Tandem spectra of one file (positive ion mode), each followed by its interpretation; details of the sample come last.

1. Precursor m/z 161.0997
161.0996:1.000 (C8H17OS+ precursor)
69.0703:0.571 (C5H9+ (C3H8OS lost))
77.0058:0.370 (C2H5OS+ (C6H12 lost))
133.0761:0.239
111.1170:0.166 (C8H15+ (H2OS lost))
79.0214:0.143 (C2H7OS+ (C6H10 lost))
83.0858:0.121 (C6H11+ (C2H6OS lost))
106.0653:0.076
91.0213:0.075 (C3H7OS+ (C5H10 lost))
55.0548:0.056 (C4H7+ (C4H10OS lost))
85.1014:0.046 (C6H13+ (C2H4OS lost))
84.9600:0.044
105.0701:0.043
62.9903:0.034 (CH3OS+ (C7H14 lost))
Best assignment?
Ion C8H17OS+, likely [M+H]+ of C8H16OS; structure open. Eluted at 2.2 min.
Ranked candidates for C8H16OS [M+H]+: 1-sulfinyloctane, CCCCCCCC=S=O: 0.22; 3-butyl-1-oxido-2,3,4,5-tetrahydrothiophen-1-ium, CCCCC1CC[S+]([O-])C1: 0.04; 2,4,6-trimethylthiane 1-oxide, CC1CC(C)S(=O)C(C)C1: 0.04; none of these: 0.70

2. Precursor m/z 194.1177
194.1178:1.000 (C11H16NO2+ precursor)
135.0442:0.525 (C8H7O2+ (C3H9N lost))
58.0657:0.175 (C3H8N+ (C8H8O2 lost))
107.0491:0.028 (C7H7O+ (C4H9NO lost))
89.0600:0.026
136.0476:0.015
130.0171:0.013
162.0552:0.013
119.0857:0.012
107.0856:0.012
133.1015:0.012
Identity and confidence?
Ion C11H16NO2+, likely [M]+ of C11H16NO2; structure open. Eluted at 2.2 min.
Ranked candidates for C11H16NO2 [M]+: (4-carboxyphenyl)methyl-trimethylazanium, C[N+](C)(C)Cc1ccc(C(=O)O)cc1: 0.57; (3-carboxyphenyl)methyl-trimethylazanium, C[N+](C)(C)Cc1cccc(C(=O)O)c1: 0.06; none of these: 0.37

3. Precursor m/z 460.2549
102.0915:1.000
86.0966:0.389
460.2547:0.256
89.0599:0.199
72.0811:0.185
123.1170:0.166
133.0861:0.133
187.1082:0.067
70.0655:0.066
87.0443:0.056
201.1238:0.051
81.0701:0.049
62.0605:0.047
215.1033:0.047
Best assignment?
Small ions: 123.1170 C9H15+, 89.0599 C4H9O2+, 87.0443 C4H7O2+, 86.0966 C5H12N+, 72.0811 C4H10N+, 70.0655 C4H8N+. Often a marker: 89.0599 (polyethylene glycol unit), 86.0966 (leucine or isoleucine immonium); isomers are possible. Eluted at 2.2 min.

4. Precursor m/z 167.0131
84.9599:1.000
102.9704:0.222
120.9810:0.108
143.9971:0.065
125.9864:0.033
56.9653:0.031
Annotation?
Reads as inorganic or metal-containing ion. Eluted at 2.6 min.

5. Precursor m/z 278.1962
86.0966:1.000
149.0237:0.948
260.0836:0.839
120.0808:0.393
123.1170:0.379 (C9H15+ (C4H13NO5 lost))
232.8788:0.351
250.8904:0.320
69.0703:0.316 (C5H9+)
107.0855:0.304 (C8H11+ (C5H17NO5 lost))
119.0861:0.291 (C9H11+ (C4H17NO5 lost))
93.0701:0.291 (C7H9+ (C6H19NO5 lost))
81.0701:0.282 (C6H9+ (C7H19NO5 lost))
79.0545:0.267 (C6H7+ (C7H21NO5 lost))
237.1092:0.247
Annotation?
Ion formula C13H28NO5+; adduct and structure open. This scan alone may not settle the call. Eluted at 2.6 min.

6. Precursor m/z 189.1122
83.0858:1.000 (C6H11+ (C3H6O4 lost))
111.0807:0.492 (C7H11O+ (C2H6O3 lost))
189.1125:0.384 (C9H17O4+ precursor)
166.9434:0.373
130.0503:0.299
69.0702:0.233 (C5H9+ (C4H8O4 lost))
157.0860:0.220 (C8H13O3+ (CH4O lost))
139.0756:0.220 (C8H11O2+ (CH6O2 lost))
145.0652:0.197
60.0812:0.197
55.0548:0.109 (C4H7+ (C5H10O4 lost))
144.0445:0.101
105.0698:0.091 (C8H9+ (CH8O4 lost))
95.0857:0.082 (C7H11+ (C2H6O4 lost))
What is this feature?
Ion C9H17O4+, likely [M+H]+ of C9H16O4; structure open. Eluted at 2.6 min.

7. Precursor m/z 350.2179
101.0600:1.000 (C5H9O2+)
83.0494:0.636 (C5H7O+)
87.0444:0.344 (C4H7O2+)
86.0967:0.320
105.0549:0.289 (C4H9O3+)
205.1077:0.263 (C9H17O5+ (C7H15NO2 lost))
187.0968:0.250 (C9H15O4+ (C7H17NO3 lost))
69.0339:0.190 (C4H5O+)
119.0707:0.170 (C5H11O3+)
120.0814:0.168
169.0868:0.158 (C9H13O3+ (C7H19NO4 lost))
55.0551:0.120 (C4H7+)
95.0860:0.114 (C7H11+)
201.1131:0.112 (C10H17O4+ (C6H15NO3 lost))
Best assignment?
Best ion formula, uncertain: C16H32NO7+. This scan alone may not settle the call. Eluted at 2.7 min.

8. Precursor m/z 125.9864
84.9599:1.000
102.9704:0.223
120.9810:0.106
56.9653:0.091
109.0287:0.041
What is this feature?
Probably not a sample metabolite as such: calcium adduct ion, CaC3H4NO2+. Eluted at 2.8 min.

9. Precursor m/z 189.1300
189.1309:1.000 (C10H21OS+ precursor)
83.0857:0.401 (C6H11+ (C4H10OS lost))
91.0214:0.213 (C3H7OS+ (C7H14 lost))
77.0059:0.194 (C2H5OS+ (C8H16 lost))
57.0704:0.156 (C4H9+ (C6H12OS lost))
69.0702:0.154 (C5H9+ (C5H12OS lost))
97.1013:0.099 (C7H13+ (C3H8OS lost))
130.0499:0.094
55.0547:0.078 (C4H7+ (C6H14OS lost))
71.0859:0.064 (C5H11+ (C5H10OS lost))
81.0701:0.059 (C6H9+ (C4H12OS lost))
60.0814:0.055
105.0369:0.046 (C4H9OS+ (C6H12 lost))
95.0857:0.040 (C7H11+ (C3H10OS lost))
Annotation?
Ion C10H21OS+, likely [M+H]+ of C10H20OS; structure open. Eluted at 2.8 min.

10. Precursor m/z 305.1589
115.0755:1.000 (C6H11O2+ (C8H14O5 lost))
69.0339:0.942 (C4H5O+)
101.0598:0.644 (C5H9O2+)
87.0442:0.554 (C4H7O2+)
83.0494:0.514 (C5H7O+)
55.0548:0.291 (C4H7+)
59.0497:0.285 (C3H7O+)
119.0704:0.160 (C5H11O3+ (C9H14O4 lost))
73.0651:0.148 (C4H9O+)
105.0547:0.102 (C4H9O3+)
133.0860:0.094 (C6H13O3+ (C8H12O4 lost))
155.0705:0.052 (C8H11O3+ (C6H14O4 lost))
169.0861:0.046 (C9H13O3+ (C5H12O4 lost))
116.0788:0.029
What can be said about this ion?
Ion C14H25O7+, likely [M+H]+ of C14H24O7; structure open. Eluted at 2.9 min.

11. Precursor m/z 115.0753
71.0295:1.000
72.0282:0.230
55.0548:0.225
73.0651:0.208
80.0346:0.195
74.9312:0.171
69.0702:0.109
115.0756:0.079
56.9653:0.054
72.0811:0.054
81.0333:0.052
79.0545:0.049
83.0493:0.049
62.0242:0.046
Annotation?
Ion C6H11O2+, likely [M+H]+ of C6H10O2; structure open. Eluted at 3.0 min.

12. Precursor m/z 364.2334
101.0599:1.000 (C5H9O2+)
83.0494:0.559 (C5H7O+)
201.1125:0.223 (C10H17O4+ (C7H17NO3 lost))
119.0701:0.176 (C5H11O3+)
183.1016:0.134 (C10H15O3+ (C7H19NO4 lost))
219.1229:0.119 (C10H19O5+ (C7H15NO2 lost))
55.0548:0.095 (C4H7+)
109.1016:0.063 (C8H13+)
173.1176:0.035
97.0650:0.035
81.0700:0.031
95.0855:0.030
57.0704:0.028
121.1014:0.027
Annotation?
Best ion formula, uncertain: C17H34NO7+. Eluted at 3.0 min.

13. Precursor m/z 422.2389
69.0339:1.000 (C4H5O+)
155.0703:0.362 (C8H11O3+)
87.0442:0.259 (C4H7O2+)
205.1075:0.248 (C9H17O5+)
119.0704:0.190 (C5H11O3+)
101.0599:0.188 (C5H9O2+)
173.0814:0.184 (C8H13O4+)
291.1429:0.155 (C13H23O7+ (C6H13NO2 lost))
259.1178:0.124 (C12H19O6+ (C7H17NO3 lost))
83.0493:0.094 (C5H7O+)
135.0806:0.081 (C9H11O+)
422.2358:0.077 (C19H36NO9+ precursor)
187.0969:0.074 (C9H15O4+)
59.0498:0.060 (C3H7O+)
Which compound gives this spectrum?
Best ion formula, uncertain: C19H36NO9+. Eluted at 3.1 min.

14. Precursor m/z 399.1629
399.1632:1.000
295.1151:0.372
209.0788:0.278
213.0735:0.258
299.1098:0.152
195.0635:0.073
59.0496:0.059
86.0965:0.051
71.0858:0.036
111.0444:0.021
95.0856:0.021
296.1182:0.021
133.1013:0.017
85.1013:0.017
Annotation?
Small ions: 111.0444 C6H7O2+, 95.0856 C7H11+, 86.0965 C5H12N+, 71.0858 C5H11+, 59.0496 C3H7O+. Eluted at 3.1 min.

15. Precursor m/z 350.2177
115.0755:1.000 (C6H11O2+)
101.0599:0.500 (C5H9O2+)
69.0703:0.438 (C5H9+)
83.0494:0.331 (C5H7O+)
97.0650:0.267 (C6H9O+)
119.0705:0.124 (C5H11O3+)
215.1282:0.120 (C11H19O4+ (C5H13NO3 lost))
87.0443:0.091 (C4H7O2+)
197.1174:0.072
105.0548:0.067 (C4H9O3+)
55.0548:0.065 (C4H7+)
201.1122:0.064 (C10H17O4+ (C6H15NO3 lost))
233.1386:0.044 (C11H21O5+ (C5H11NO2 lost))
183.1017:0.031
What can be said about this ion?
Ion C16H32NO7+, likely [M+NH4]+ of C16H28O7; structure open. Eluted at 3.1 min.

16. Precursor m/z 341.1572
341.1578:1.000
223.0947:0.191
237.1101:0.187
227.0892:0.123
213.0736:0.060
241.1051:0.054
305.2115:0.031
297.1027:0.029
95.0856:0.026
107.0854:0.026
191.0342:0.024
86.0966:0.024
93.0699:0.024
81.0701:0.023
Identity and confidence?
Small ions: 107.0854 C8H11+, 95.0856 C7H11+, 93.0699 C7H9+, 86.0966 C5H12N+, 81.0701 C6H9+. Eluted at 3.2 min.

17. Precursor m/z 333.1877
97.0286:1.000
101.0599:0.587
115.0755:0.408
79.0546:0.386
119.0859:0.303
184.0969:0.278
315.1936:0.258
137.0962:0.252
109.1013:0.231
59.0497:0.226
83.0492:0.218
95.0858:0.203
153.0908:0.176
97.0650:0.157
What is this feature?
Small ions: 119.0859 C9H11+, 109.1013 C8H13+, 97.0650 C6H9O+, 97.0286 C5H5O2+, 95.0858 C7H11+, 79.0546 C6H7+, 59.0497 C3H7O+. Eluted at 3.3 min.

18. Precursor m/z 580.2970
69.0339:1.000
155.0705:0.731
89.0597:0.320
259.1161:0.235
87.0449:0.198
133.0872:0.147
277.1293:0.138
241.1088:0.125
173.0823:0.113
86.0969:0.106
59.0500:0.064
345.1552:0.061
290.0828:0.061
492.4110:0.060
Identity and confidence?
Small ions: 89.0597 C4H9O2+, 87.0449 C4H7O2+, 86.0969 C5H12N+, 69.0339 C4H5O+, 59.0500 C3H7O+. Often a marker: 89.0597 (polyethylene glycol unit); isomers are possible. Eluted at 3.3 min.

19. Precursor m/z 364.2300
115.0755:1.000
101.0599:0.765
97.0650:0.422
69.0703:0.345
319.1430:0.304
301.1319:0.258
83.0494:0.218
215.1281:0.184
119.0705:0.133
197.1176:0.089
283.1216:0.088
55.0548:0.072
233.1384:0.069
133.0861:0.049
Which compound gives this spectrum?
Small ions: 119.0705 C5H11O3+, 83.0494 C5H7O+, 69.0703 C5H9+, 55.0548 C4H7+. Ranked ion formulas (unconfirmed): C21H34NO2S+ (54% of fragment height). Eluted at 3.4 min.

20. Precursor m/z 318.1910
83.0493:1.000 (C5H7O+)
101.0600:0.927 (C5H9O2+)
69.0339:0.673 (C4H5O+)
254.2117:0.582
115.0754:0.407 (C6H11O2+)
95.0856:0.361 (C7H11+)
69.0704:0.349 (C5H9+)
155.0706:0.267 (C8H11O3+ (C7H17NO3 lost))
97.0649:0.254 (C6H9O+)
55.0548:0.225 (C4H7+)
121.1015:0.222 (C9H13+ (C6H15NO6 lost))
109.1014:0.209 (C8H13+)
81.0701:0.204 (C6H9+)
107.0855:0.201 (C8H11+)
What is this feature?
Ion C15H28NO6+, likely [M+NH4]+ of C15H24O6; structure open. Eluted at 3.5 min.

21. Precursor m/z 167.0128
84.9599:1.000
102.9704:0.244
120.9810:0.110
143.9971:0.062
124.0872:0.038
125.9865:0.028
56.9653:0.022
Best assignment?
Reads as inorganic or metal-containing ion. Eluted at 3.5 min.

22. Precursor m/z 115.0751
71.0295:1.000
55.0548:0.689 (C4H7+ (C2H4O2 lost))
73.0651:0.595 (C4H9O+ (C2H2O lost))
80.0346:0.223
115.0756:0.221 (C6H11O2+ precursor)
72.0282:0.204
83.0494:0.174 (C5H7O+ (CH4O lost))
72.0811:0.073
74.9312:0.073
69.0703:0.059 (C5H9+ (CH2O2 lost))
81.0334:0.058 (C5H5O+ (CH6O lost))
100.0244:0.039
83.0381:0.037
62.0242:0.036
Best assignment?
Ion C6H11O2+, likely [M+H]+ of C6H10O2; structure open. Eluted at 3.5 min.

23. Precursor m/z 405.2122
83.0494:1.000 (C5H7O+)
69.0339:0.879 (C4H5O+)
115.0755:0.624 (C6H11O2+)
101.0599:0.579 (C5H9O2+)
202.0501:0.549
87.0442:0.246 (C4H7O2+)
188.0345:0.164
169.0862:0.146 (C9H13O3+)
55.0548:0.144 (C4H7+)
59.0497:0.098 (C3H7O+)
119.0704:0.088 (C5H11O3+)
187.0968:0.066 (C9H15O4+)
133.0860:0.065 (C6H13O3+)
155.0705:0.059 (C8H11O3+)
Best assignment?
Best ion formula, uncertain: C19H33O9+. Eluted at 3.6 min.

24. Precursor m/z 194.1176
194.1178:1.000 (C11H16NO2+ precursor)
135.0442:0.504 (C8H7O2+ (C3H9N lost))
58.0657:0.172 (C3H8N+ (C8H8O2 lost))
136.0477:0.017
107.0493:0.016
89.0599:0.015
81.0702:0.014
93.0699:0.012
95.0858:0.011
135.1167:0.011
Identity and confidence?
Ion C11H16NO2+, likely [M]+ of C11H16NO2; structure open. Eluted at 3.6 min.
Ranked candidates for C11H16NO2 [M]+: (4-carboxyphenyl)methyl-trimethylazanium, C[N+](C)(C)Cc1ccc(C(=O)O)cc1: 0.57; (3-carboxyphenyl)methyl-trimethylazanium, C[N+](C)(C)Cc1cccc(C(=O)O)c1: 0.06; none of these: 0.37

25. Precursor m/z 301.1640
83.0494:1.000 (C5H7O+)
101.0599:0.358 (C5H9O2+)
55.0548:0.115 (C4H7+)
84.0527:0.023
183.1020:0.022
Which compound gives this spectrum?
Best ion formula, uncertain: C15H25O6+. Eluted at 3.7 min.
Ranked candidates for C15H24O6 [M+H]+: 4,8,12-triethyl-1,5,9-trioxacyclododecane-2,6,10-trione, CCC1CC(=O)OC(CC)CC(=O)OC(CC)CC(=O)O1: 0.10; 1,7,13-trioxacyclooctadecane-2,8,14-trione, O=C1CCCCOC(=O)CCCCOC(=O)CCCCO1: 0.04; none of these: 0.86

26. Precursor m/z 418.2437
83.0494:1.000 (C5H7O+)
119.0857:0.590 (C9H11+)
101.0599:0.354 (C5H9O2+)
115.0755:0.301 (C6H11O2+)
120.0892:0.295
69.0339:0.271 (C4H5O+)
169.0862:0.152 (C9H13O3+)
69.0703:0.152 (C5H9+)
55.0548:0.150 (C4H7+)
97.0649:0.124 (C6H9O+)
87.0443:0.113 (C4H7O2+)
183.1022:0.107 (C10H15O3+)
121.0922:0.095
119.0704:0.078 (C5H11O3+)
Which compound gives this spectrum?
Ion C20H36NO8+, likely [M+NH4]+ of C20H32O8; structure open. Eluted at 3.7 min.

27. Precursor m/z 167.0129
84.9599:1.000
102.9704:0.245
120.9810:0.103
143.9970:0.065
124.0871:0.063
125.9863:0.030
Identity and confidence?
Reads as inorganic or metal-containing ion. Eluted at 3.8 min.

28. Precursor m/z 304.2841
304.2840:1.000 (C17H38NO3+ precursor)
256.2637:0.350 (C16H34NO+ (CH4O2 lost))
83.0494:0.107 (C5H7O+)
122.0813:0.086 (C4H12NO3+ (C13H26 lost))
74.0604:0.075 (C3H8NO+)
88.0759:0.074 (C4H10NO+)
69.0339:0.063 (C4H5O+)
58.0656:0.050 (C3H8N+)
56.0500:0.048 (C3H6N+)
118.0864:0.038 (C5H12NO2+ (C12H26O lost))
57.0705:0.037 (C4H9+)
111.0442:0.028
95.0857:0.027 (C7H11+)
91.0543:0.026 (C7H7+)
Best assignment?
Tentatively N,N-bis(2-hydroxyethyl)tridecan-1-amine oxide, CCCCCCCCCCCCC[N+]([O-])(CCO)CCO or a related isomer (C17H37NO3, [M+H]+). Class: Organonitrogen compounds. Eluted at 3.8 min.
Ranked candidates for C17H37NO3 [M+H]+: N,N-bis(2-hydroxyethyl)tridecan-1-amine oxide, CCCCCCCCCCCCC[N+]([O-])(CCO)CCO: 0.52; none of these: 0.48

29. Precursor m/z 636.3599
69.0339:1.000 (C4H5O+)
83.0494:0.388 (C5H7O+)
155.0706:0.259 (C8H11O3+)
101.0599:0.143 (C5H9O2+)
169.0862:0.128 (C9H13O3+)
87.0443:0.104 (C4H7O2+)
183.1020:0.093 (C10H15O3+)
70.0373:0.062
173.0812:0.051 (C8H13O4+)
187.0971:0.051 (C9H15O4+)
97.0649:0.043 (C6H9O+)
156.0742:0.040
69.0703:0.037
118.0868:0.033
What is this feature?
Ion C30H54NO13+, likely [M+NH4]+ of C30H50O13; structure open. This scan alone may not settle the call. Eluted at 3.9 min.

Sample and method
Source given for the study: environmental samples
Acquired on: Q Exactive
Preparation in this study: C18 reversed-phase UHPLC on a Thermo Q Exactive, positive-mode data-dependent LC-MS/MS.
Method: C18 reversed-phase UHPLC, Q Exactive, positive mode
Data set: EMP 500 Metabolomics
Keywords: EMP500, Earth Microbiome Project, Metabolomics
